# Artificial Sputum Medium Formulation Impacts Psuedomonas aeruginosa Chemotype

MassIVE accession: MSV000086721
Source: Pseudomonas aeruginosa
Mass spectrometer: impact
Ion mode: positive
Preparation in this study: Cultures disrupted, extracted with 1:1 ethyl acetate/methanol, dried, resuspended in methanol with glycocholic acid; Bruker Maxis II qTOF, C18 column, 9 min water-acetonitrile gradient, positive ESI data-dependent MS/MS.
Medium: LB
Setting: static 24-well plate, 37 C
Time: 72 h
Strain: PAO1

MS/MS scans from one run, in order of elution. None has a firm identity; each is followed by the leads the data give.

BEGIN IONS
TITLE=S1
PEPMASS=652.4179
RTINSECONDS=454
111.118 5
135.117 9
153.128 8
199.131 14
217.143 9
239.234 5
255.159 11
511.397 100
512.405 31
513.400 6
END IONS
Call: A weak lead: PE 27:1;O2, C32H62NO10P, [M+H]+.
Assigned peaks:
199.131 = C11H19O3+
217.143 = C11H21O4+
255.159 = C14H23O4+
511.397 = C30H55O6+
512.405 = C26H59NO6P+

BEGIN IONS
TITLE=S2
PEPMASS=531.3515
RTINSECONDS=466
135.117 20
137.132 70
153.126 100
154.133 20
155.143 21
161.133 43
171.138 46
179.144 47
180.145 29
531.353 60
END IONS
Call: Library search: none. Formula: undetermined. Fragments with one fitting formula: 171.138 C10H19O2+, 155.143 C10H19O+, 154.133 C8H16N3+, 137.132 C10H17+, 135.117 C10H15+.

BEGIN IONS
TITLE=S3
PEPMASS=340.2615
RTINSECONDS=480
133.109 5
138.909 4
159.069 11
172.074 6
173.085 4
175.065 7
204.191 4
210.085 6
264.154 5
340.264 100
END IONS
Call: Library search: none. Formula: undetermined.

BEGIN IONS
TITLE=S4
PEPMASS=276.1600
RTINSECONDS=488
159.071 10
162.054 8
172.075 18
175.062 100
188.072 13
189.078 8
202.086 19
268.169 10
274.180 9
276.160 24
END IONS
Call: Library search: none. Formula: undetermined.

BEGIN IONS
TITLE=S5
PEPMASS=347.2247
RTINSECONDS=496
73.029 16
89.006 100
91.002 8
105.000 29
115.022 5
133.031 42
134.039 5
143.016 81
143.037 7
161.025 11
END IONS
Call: Tentatively 3-(3-dodecoxy-3-oxopropyl)sulfanylpropanoic acid, CCCCCCCCCCCCOC(=O)CCSCCC(=O)O or a related isomer (C18H34O4S, [M+H]+).
Assigned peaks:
73.029 = C3H5O2+
89.006 = C3H5OS+
91.002 = C2H3O4+
105.000 = C3H5O2S+
133.031 = C5H9O2S+
143.016 = C6H7O2S+
Chance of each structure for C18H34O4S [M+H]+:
3-(3-dodecoxy-3-oxopropyl)sulfanylpropanoic acid, CCCCCCCCCCCCOC(=O)CCSCCC(=O)O: 0.57
something else: 0.43

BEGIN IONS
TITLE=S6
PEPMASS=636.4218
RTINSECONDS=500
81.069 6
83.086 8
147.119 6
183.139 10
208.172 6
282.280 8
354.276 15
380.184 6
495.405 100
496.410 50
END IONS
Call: Best ion formula, uncertain: C32H63NO9P+. A better scan would help confirm this.

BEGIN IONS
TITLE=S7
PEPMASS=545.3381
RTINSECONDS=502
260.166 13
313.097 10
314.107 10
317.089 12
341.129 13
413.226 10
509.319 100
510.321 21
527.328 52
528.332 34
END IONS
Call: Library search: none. Formula: undetermined. Neutral losses: H2O to 527.328, 2 H2O to 509.319.

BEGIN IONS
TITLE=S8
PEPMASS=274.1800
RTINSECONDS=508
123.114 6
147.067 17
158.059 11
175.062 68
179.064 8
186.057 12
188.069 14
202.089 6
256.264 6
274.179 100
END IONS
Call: Likely formula C17H23NO2 ([M+H]+, ion C17H24NO2+). A better scan would help confirm this.
Assigned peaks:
147.067 = C9H9NO+•
158.059 = C10H8NO+
175.062 = C10H9NO2+•
188.069 = C11H10NO2+ (loss of C6H14)
274.179 = C17H24NO2+ precursor
Chance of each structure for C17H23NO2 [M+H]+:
3-hydroxy-2-octyl-1H-quinolin-4-one, CCCCCCCCc1nc2ccccc2c(O)c1O (in silico): 0.10
4-hydroxy-3-octyl-1H-quinolin-2-one, CCCCCCCCc1c(O)c2ccccc2[nH]c1=O: 0.03
something else: 0.87

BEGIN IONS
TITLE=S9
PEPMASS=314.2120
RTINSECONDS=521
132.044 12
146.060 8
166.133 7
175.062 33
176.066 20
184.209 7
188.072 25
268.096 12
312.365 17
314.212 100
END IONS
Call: Reads as metal adduct ion. A better scan would help confirm this.

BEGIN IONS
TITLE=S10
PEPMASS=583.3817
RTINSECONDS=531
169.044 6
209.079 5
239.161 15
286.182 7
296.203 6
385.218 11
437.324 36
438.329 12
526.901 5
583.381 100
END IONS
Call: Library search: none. Formula: undetermined. Neutral losses: C6H10O4 to 437.324.

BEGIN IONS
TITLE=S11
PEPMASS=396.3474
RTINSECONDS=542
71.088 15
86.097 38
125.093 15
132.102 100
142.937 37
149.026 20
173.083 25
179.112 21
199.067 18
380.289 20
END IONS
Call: Ion formula C24H46NO3+; adduct and structure open. A better scan would help confirm this.

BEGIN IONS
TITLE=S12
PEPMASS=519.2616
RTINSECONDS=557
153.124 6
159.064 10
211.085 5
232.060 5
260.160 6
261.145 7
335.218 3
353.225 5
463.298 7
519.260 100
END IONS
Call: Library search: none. Formula: undetermined.

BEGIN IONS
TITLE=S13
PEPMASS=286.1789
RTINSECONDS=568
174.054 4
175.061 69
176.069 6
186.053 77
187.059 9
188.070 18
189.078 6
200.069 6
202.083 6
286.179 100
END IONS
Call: Likely formula C18H23NO2 ([M+H]+, ion C18H24NO2+). A better scan would help confirm this.
Assigned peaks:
174.054 = C10H8NO2+
175.061 = C10H9NO2+•
176.069 = C10H10NO2+
186.053 = C11H8NO2+
188.070 = C11H10NO2+ (loss of C7H14)
200.069 = C12H10NO2+ (loss of C6H14)
286.179 = C18H24NO2+ precursor
Chance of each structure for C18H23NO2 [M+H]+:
1-hydroxy-2-(non-1-en-1-yl)quinolin-4-one, CCCCCCCC=Cc1cc(=O)c2ccccc2n1O: 0.13
something else: 0.87

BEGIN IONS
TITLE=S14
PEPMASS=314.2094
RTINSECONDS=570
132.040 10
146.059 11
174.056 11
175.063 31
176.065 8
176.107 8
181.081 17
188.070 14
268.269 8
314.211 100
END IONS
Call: Likely formula C20H27NO2 ([M+H]+, ion C20H28NO2+).

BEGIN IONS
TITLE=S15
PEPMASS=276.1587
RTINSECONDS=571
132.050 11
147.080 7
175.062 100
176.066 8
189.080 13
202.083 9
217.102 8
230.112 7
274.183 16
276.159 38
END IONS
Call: Likely formula C16H21NO3 ([M+H]+, ion C16H22NO3+).
Assigned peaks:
147.080 = C10H11O+
175.062 = C10H9NO2+•
276.159 = C16H22NO3+ precursor
Chance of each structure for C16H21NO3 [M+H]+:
3-hydroxy-2-(7-hydroxyheptyl)-1H-quinolin-4-one, OCCCCCCCc1nc2ccccc2c(O)c1O (in silico): 0.15
something else: 0.85

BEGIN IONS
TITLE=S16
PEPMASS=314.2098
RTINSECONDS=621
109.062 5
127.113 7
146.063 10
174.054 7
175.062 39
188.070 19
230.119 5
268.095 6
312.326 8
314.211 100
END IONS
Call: Ion formula C20H28NO2+; adduct and structure open. A better scan would help confirm this.

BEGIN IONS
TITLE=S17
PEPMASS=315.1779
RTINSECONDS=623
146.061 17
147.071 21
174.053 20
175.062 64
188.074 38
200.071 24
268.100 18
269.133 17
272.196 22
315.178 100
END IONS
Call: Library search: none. Formula: undetermined.

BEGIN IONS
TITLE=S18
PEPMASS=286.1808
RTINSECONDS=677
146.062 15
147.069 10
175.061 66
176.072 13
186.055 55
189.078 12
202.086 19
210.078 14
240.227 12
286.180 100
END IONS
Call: Likely calcium adduct ion: CaC15H29NNa+. A better scan would help confirm this.

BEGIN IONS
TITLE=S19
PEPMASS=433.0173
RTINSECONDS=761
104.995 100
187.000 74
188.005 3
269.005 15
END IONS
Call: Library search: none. Formula: undetermined.

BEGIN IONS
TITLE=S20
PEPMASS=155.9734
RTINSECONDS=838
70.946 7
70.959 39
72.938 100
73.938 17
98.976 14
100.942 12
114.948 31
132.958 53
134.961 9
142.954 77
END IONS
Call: Reads as inorganic or metal-containing ion.

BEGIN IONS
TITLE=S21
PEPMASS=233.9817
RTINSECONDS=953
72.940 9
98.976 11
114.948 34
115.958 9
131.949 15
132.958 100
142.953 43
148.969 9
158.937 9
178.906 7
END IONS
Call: Reads as inorganic or metal-containing ion.
